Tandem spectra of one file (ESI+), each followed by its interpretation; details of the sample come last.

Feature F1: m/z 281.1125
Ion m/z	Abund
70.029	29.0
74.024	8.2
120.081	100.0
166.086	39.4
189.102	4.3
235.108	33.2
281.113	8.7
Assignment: [M+H]+ of C13H16N2O5; best candidate, uncertain: beta-aspartyl-phenylalanine, NC(CC(=O)NC(Cc1ccccc1)C(=O)O)C(=O)O. (p = 0.62). It comes off at 1.0 min.
Candidates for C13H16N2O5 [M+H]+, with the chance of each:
- 62% beta-aspartyl-phenylalanine, NC(CC(=O)NC(Cc1ccccc1)C(=O)O)C(=O)O
- 5% Asp-Phe, NC(CC(=O)O)C(=O)NC(Cc1ccccc1)C(=O)O
- 33% something else
Annotated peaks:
- 70.029 C3H4NO+
- 74.024 C2H4NO2+
- 120.081 C8H10N+
- 166.086 C9H12NO2+
- 189.102 C11H13N2O+
- 235.108 C12H15N2O3+
- 281.113 C13H17N2O5+ (precursor)

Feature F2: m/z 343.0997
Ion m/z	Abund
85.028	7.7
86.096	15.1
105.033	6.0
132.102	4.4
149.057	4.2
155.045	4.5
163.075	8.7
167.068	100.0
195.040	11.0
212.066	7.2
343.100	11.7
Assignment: Losses from the precursor: C6H8O6 to 167.068. Fragments with one fitting formula: 86.096 C5H12N+, 85.028 C4H5O2+. Often a marker: 86.096 (leucine or isoleucine immonium); isomers are possible. It comes off at 1.1 min.

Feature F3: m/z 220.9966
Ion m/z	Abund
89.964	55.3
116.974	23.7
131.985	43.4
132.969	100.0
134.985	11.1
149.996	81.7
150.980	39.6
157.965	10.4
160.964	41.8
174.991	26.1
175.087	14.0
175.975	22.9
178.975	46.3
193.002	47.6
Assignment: Likely inorganic or metal-containing ion. (p = 0.80). It comes off at 1.0 min.

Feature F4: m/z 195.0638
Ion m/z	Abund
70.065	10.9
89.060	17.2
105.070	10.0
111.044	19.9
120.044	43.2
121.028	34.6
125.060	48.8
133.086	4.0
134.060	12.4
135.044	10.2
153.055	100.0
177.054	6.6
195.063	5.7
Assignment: Fragments with one fitting formula: 153.055 C8H9O3+, 125.060 C7H9O2+, 111.044 C6H7O2+, 105.070 C8H9+, 89.060 C4H9O2+. Often a marker: 89.060 (polyethylene glycol unit); isomers are possible. It comes off at 1.0 min.

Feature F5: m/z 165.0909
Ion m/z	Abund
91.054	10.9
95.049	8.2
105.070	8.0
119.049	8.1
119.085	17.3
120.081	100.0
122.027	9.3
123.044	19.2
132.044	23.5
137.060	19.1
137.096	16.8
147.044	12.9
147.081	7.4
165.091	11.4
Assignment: Losses from the precursor: CO to 137.096, C2H4 to 137.060, C3H6 to 123.044, CH2O2 to 119.085. Fragments with one fitting formula: 137.096 C9H13O+, 123.044 C7H7O2+, 120.081 C8H10N+, 119.085 C9H11+, 105.070 C8H9+, 95.049 C6H7O+, 91.054 C7H7+. Often a marker: 120.081 (phenylalanine immonium); isomers are possible. It comes off at 1.1 min.

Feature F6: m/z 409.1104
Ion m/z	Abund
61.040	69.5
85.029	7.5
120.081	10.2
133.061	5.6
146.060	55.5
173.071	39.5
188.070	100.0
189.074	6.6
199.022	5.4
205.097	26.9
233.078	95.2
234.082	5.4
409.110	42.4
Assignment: Losses from the precursor: C6H8O6 to 233.078. Fragments with one fitting formula: 120.081 C8H10N+, 85.029 C4H5O2+. It comes off at 1.0 min.

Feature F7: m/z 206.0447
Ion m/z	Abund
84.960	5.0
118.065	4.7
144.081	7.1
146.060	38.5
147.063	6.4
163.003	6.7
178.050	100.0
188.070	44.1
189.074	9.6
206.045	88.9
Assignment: [M+H]+ of C10H7NO4, probably xanthurenic acid, O=C(O)c1cc(O)c2cccc(O)c2n1. Class: Quinolines and derivatives. (p = 0.75). It comes off at 1.1 min.
Candidates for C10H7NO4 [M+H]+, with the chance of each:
- 75% xanthurenic acid, O=C(O)c1cc(O)c2cccc(O)c2n1
- 25% something else
Annotated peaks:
- 118.065 C8H8N+
- 178.050 C9H8NO3+
- 206.045 C10H8NO4+ (precursor)

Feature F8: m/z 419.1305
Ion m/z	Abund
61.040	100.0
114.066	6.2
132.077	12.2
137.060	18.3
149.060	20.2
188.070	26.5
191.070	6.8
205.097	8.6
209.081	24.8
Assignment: Best ion formula, uncertain: C16H28KO10+. Another ion of the same compound would help confirm this. Much of the strong signal is not assigned to this ion. It comes off at 1.0 min.

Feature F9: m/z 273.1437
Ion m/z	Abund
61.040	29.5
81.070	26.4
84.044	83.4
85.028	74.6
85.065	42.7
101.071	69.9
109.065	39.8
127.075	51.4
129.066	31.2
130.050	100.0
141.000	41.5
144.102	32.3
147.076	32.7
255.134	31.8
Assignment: Ion C12H21N2O5+, likely [M+H]+ of C12H20N2O5; structure open. Class: Carboxylic acids and derivatives. (p = 0.83). It comes off at 1.0 min.
Annotated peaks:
- 81.070 C6H9+
- 84.044 C4H6NO+
- 85.028 C4H5O2+
- 85.065 C5H9O+
- 101.071 C4H9N2O+
- 109.065 C7H9O+
- 127.075 C7H11O2+
- 129.066 C5H9N2O2+
- 130.050 C5H8NO3+
- 144.102 C7H14NO2+
- 147.076 C5H11N2O3+
- 255.134 C12H19N2O4+

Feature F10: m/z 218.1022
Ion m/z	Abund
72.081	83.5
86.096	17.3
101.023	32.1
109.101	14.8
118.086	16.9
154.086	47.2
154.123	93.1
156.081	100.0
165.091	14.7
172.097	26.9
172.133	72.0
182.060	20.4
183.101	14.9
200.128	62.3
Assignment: Ion formula C9H16NO5+; adduct and structure open. It comes off at 1.1 min.

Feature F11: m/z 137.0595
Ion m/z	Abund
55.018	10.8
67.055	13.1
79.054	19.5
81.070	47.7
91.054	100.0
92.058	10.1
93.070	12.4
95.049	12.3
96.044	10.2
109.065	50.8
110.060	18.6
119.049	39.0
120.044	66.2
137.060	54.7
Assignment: Ion C8H9O2+, likely [M+H]+ of C8H8O2; structure open. (p = 0.78). It comes off at 1.1 min.
Candidates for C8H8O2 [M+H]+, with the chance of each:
- 5% 4-ethylcyclohexa-3,5-diene-1,2-dione, CCC1=CC(=O)C(=O)C=C1
- 5% 3-ethylcyclohexa-3,5-diene-1,2-dione, CCC1=CC=CC(=O)C1=O
- 4% 2,6-Dimethylbenzoquinone, CC1=CC(=O)C=C(C)C1=O
- 86% something else
Annotated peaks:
- 55.018 C3H3O+
- 67.055 C5H7+
- 79.054 C6H7+
- 81.070 C6H9+
- 91.054 C7H7+
- 93.070 C7H9+
- 95.049 C6H7O+
- 109.065 C7H9O+
- 119.049 C8H7O+
- 137.060 C8H9O2+ (precursor)

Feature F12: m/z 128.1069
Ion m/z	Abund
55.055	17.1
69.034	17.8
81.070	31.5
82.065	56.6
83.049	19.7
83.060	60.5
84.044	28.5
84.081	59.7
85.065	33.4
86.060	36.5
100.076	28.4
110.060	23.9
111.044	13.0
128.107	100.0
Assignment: Ion formula C7H14NO+; adduct and structure open. (p = 0.99). It comes off at 1.0 min.
Annotated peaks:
- 55.055 C4H7+
- 69.034 C4H5O+
- 81.070 C6H9+
- 82.065 C5H8N+
- 83.049 C5H7O+
- 84.044 C4H6NO+
- 84.081 C5H10N+
- 85.065 C5H9O+
- 86.060 C4H8NO+
- 100.076 C5H10NO+
- 128.107 C7H14NO+ (precursor)

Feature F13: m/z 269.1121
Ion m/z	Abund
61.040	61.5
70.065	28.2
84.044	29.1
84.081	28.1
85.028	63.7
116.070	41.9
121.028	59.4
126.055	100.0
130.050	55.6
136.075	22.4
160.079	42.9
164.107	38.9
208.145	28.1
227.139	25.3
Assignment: Ion C12H17N2O5+, likely [M+H]+ of C12H16N2O5; structure open. This scan alone may not settle the call. (p = 0.76). It comes off at 1.0 min.
Annotated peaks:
- 70.065 C4H8N+
- 84.044 C4H6NO+
- 84.081 C5H10N+
- 85.028 C4H5O2+
- 116.070 C5H10NO2+
- 121.028 C7H5O2+
- 126.055 C6H8NO2+
- 130.050 C5H8NO3+
- 136.075 C8H10NO+
- 164.107 C10H14NO+

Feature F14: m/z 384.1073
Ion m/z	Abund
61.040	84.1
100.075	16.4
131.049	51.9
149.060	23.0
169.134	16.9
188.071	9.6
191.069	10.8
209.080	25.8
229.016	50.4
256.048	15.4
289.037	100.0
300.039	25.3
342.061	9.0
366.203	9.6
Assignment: Fragments with one fitting formula: 169.134 C9H17N2O+, 100.075 C5H10NO+. It comes off at 1.0 min.

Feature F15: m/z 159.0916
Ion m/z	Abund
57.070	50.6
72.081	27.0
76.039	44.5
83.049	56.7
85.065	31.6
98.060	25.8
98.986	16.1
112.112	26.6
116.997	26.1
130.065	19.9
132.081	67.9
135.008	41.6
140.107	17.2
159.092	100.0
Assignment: Best ion formula, uncertain: C10H11N2+. Much of the strong signal is not assigned to this ion. It comes off at 1.0 min.

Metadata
Species: Homo sapiens
Acquired on: Q Exactive
Study design: Urine from children with or without type 1 diabetes and with normal weight or overweight was profiled by untargeted LC-MS/MS. The dataset served as a test set for Ion Identity Molecular Networking. Solvent blanks were included.
Method: C18 RP-UHPLC, positive mode, Q Exactive
Material: urine
Project: IIN - Seed Urine Data
Tags: Urine, Diabetes, Human
Repository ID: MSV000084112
